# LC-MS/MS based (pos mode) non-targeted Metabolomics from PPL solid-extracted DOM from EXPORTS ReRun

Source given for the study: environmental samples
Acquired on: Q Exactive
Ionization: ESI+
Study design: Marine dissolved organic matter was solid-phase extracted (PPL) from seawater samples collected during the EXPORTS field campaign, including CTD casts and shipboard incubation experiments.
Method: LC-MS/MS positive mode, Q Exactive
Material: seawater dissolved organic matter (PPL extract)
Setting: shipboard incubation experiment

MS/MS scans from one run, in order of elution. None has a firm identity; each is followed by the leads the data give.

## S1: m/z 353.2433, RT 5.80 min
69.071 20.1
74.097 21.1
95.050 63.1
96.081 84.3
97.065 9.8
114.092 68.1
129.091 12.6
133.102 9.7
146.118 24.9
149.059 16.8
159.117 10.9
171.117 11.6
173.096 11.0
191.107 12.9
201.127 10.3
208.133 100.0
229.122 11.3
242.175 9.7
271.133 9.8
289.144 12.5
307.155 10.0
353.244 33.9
C19H33N2O4+; most likely C19H32N2O4 as [M+H]+. No structure assigned. Estimated probability 0.84.
Fragment ions: 353.244: precursor; 242.175: C13H24NO3+ (C6H9NO lost); 208.133: C12H18NO2+ (C7H15NO2 lost); 191.107: C12H15O2+ (C7H18N2O2 lost); 173.096: C12H13O+ (C7H20N2O3 lost); 171.117: C13H15+ (C6H18N2O4 lost); 159.117: C12H15+ (C7H18N2O4 lost); 149.059: C9H9O2+; 146.118: C7H16NO2+; 133.102: C10H13+; 129.091: C7H13O2+; 114.092: C6H12NO+; 97.065: C6H9O+; 96.081: C6H10N+; 95.050: C6H7O+; 74.097: C4H12N+; 69.071: C5H9+

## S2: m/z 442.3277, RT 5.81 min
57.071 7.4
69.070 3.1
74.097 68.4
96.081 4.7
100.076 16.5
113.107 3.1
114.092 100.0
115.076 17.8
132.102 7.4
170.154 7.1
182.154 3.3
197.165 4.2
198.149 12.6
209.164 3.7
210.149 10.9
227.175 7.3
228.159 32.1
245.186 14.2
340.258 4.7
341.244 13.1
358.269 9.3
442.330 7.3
Tentative composition C23H44N3O5+. Estimated probability 0.63.
Fragment ions: 442.330: precursor; 341.244: C18H33N2O4+ (C5H11NO lost); 245.186: C12H25N2O3+ (C11H19NO2 lost); 228.159: C12H22NO3+; 227.175: C12H23N2O2+; 210.149: C12H20NO2+; 198.149: C11H20NO2+; 197.165: C11H21N2O+; 170.154: C10H20NO+; 132.102: C6H14NO2+; 115.076: C6H11O2+; 114.092: C6H12NO+; 100.076: C5H10NO+; 96.081: C6H10N+; 74.097: C4H12N+; 57.071: C4H9+

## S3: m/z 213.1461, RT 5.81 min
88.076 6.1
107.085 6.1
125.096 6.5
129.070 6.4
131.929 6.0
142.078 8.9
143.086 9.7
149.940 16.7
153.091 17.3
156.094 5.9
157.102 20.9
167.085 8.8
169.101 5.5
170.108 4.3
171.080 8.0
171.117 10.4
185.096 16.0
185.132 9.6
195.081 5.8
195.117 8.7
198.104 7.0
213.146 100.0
Composition C10H22NaO3+; not identified further. This ion alone may not settle the call.
